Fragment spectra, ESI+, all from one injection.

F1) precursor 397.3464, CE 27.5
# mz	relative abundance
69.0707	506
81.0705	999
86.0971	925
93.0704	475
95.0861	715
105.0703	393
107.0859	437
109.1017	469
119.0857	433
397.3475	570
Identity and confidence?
Small ions: 119.0857 C9H11+, 109.1017 C8H13+, 107.0859 C8H11+, 105.0703 C8H9+, 95.0861 C7H11+, 93.0704 C7H9+, 86.0971 C5H12N+, 81.0705 C6H9+. Commonly read as 86.0971 (leucine or isoleucine immonium), though other structures fit. Formula: undetermined. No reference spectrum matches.

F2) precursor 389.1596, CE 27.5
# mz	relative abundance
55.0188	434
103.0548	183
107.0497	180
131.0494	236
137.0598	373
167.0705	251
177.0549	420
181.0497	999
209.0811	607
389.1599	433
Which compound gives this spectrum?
C21H25O7+; most likely C21H24O7 as [M+H]+. No structure assigned.
Assigned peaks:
- 389.1599 precursor
- 209.0811 C11H13O4+ (C10H12O3 lost)
- 181.0497 C9H9O4+
- 177.0549 C10H9O3+
- 167.0705 C9H11O3+
- 137.0598 C8H9O2+
- 131.0494 C9H7O+
- 107.0497 C7H7O+
- 103.0548 C8H7+
- 55.0188 C3H3O+
Ranked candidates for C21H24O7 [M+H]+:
- Medioresil, COc1cc(C2OCC3C(c4cc(OC)c(O)c(OC)c4)OCC23)ccc1O 12%
- COc1cc(CC2COCC2C(=O)c2cc(OC)c(O)c(OC)c2)ccc1O (in silico) 11%
- something else 77%

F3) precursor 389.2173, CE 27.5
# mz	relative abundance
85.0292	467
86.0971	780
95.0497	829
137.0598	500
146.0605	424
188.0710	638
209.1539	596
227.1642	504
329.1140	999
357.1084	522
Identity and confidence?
Precursor loses C6H10O5 to 227.1642, C6H12O6 to 209.1539. Small ions: 95.0497 C6H7O+, 86.0971 C5H12N+, 85.0292 C4H5O2+. Commonly read as 86.0971 (leucine or isoleucine immonium), though other structures fit. Formula: undetermined. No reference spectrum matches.

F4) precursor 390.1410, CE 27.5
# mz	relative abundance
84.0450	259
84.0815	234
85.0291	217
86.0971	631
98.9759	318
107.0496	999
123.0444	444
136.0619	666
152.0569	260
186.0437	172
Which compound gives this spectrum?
Small ions: 136.0619 C5H6N5+, 123.0444 C7H7O2+, 107.0496 C7H7O+, 86.0971 C5H12N+, 85.0291 C4H5O2+, 84.0815 C5H10N+, 84.0450 C4H6NO+. Commonly read as 136.0619 (protonated adenine), 86.0971 (leucine or isoleucine immonium), 84.0815 (lysine or pipecolate immonium), though other structures fit. Candidate ion formulas, none certain: C17H20N5O6+, score 0.30. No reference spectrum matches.

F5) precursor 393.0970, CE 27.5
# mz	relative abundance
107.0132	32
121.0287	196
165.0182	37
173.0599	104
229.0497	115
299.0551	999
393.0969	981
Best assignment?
[M+H]+ of C22H16O7; a weak lead is 8-C-p-Hydroxybenzylkaempferol, O=c1c(O)c(-c2ccc(O)cc2)oc2c(Cc3ccc(O)cc3)c(O)cc(O)c12 or something close to it.
Assigned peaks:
- 393.0969 precursor
- 299.0551 C16H11O6+ (C6H6O lost)
- 229.0497 C13H9O4+ (C9H8O3 lost)
- 173.0599 C11H9O2+
- 121.0287 C7H5O2+
Ranked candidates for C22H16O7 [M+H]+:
- 8-C-p-Hydroxybenzylkaempferol, O=c1c(O)c(-c2ccc(O)cc2)oc2c(Cc3ccc(O)cc3)c(O)cc(O)c12 41%
- something else 59%

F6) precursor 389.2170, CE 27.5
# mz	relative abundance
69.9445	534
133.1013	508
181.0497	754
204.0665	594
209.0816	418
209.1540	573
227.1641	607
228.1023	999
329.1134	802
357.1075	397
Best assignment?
Precursor loses C6H10O5 to 227.1641, C6H12O6 to 209.1540. Small ions: 133.1013 C10H13+. Formula: undetermined. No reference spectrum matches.

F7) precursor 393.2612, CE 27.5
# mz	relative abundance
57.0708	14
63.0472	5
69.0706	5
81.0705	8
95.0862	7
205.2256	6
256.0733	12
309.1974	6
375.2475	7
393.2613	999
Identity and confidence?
Ion formula probably C21H38NaO5+.

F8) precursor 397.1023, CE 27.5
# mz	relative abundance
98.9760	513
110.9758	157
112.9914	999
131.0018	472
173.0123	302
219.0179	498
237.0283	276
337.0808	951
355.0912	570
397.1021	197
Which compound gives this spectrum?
Reads as calcium adduct ion (CaC13H25O11+).

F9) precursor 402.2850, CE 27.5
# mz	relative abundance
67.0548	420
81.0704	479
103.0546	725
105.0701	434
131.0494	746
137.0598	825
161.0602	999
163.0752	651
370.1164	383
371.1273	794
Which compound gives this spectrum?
Ion formula probably C21H40NO6+.
Assigned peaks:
- 163.0752 C10H11O2+
- 161.0602 C10H9O2+
- 137.0598 C8H9O2+
- 131.0494 C9H7O+
- 105.0701 C8H9+
- 103.0546 C8H7+
- 81.0704 C6H9+
- 67.0548 C5H7+

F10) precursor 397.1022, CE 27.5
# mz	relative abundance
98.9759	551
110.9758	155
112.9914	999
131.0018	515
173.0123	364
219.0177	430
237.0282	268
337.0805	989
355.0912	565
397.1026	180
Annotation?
Reads as calcium adduct ion (CaC13H25O11+).

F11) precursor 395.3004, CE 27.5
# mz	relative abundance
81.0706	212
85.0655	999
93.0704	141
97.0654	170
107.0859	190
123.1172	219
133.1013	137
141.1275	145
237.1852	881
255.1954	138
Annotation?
Candidate ion formulas, none certain: C20H43O7+, score 0.55. Top candidate: [M+H]+ of C20H42O7. Assuming C20H43O7+: assigned ions: 141.1275 C9H17O+, 133.1013 C10H13+, 123.1172 C9H15+, 107.0859 C8H11+, 97.0654 C6H9O+, 93.0704 C7H9+, 85.0655 C5H9O+, 81.0706 C6H9+. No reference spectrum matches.

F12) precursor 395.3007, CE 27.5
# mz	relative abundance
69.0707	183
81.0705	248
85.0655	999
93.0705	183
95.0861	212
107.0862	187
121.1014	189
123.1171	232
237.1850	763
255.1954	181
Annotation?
Small ions: 123.1171 C9H15+, 121.1014 C9H13+, 107.0862 C8H11+, 95.0861 C7H11+, 93.0705 C7H9+, 85.0655 C5H9O+, 81.0705 C6H9+. Candidate ion formulas, none certain: C20H43O7+, score 0.39. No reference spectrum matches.

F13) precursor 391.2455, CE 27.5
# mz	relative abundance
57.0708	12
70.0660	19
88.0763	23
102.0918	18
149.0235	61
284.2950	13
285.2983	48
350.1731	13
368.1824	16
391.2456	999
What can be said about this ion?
Small ions: 102.0918 C5H12NO+, 88.0763 C4H10NO+. Formula: undetermined. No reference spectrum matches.

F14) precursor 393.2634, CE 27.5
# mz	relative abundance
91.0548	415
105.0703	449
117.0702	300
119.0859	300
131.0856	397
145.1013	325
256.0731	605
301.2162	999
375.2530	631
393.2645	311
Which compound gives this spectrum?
Composition C23H37O5+; not identified further.
Assigned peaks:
- 393.2645 precursor
- 375.2530 C23H35O4+ (H2O lost)
- 145.1013 C11H13+
- 131.0856 C10H11+
- 119.0859 C9H11+
- 117.0702 C9H9+
- 105.0703 C8H9+
- 91.0548 C7H7+

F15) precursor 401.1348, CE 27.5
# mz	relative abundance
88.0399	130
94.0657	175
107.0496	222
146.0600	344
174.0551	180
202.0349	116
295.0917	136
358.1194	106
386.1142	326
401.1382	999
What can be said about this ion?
Small ions: 146.0600 C9H8NO+, 107.0496 C7H7O+, 94.0657 C6H8N+, 88.0399 C3H6NO2+. Formula: undetermined. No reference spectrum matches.

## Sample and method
Species named by the depositors: Bletilla striata
MS platform: Q Exactive
Dataset: Reference metabolome of Bletilla striata, several tissues, redundant spectra removed
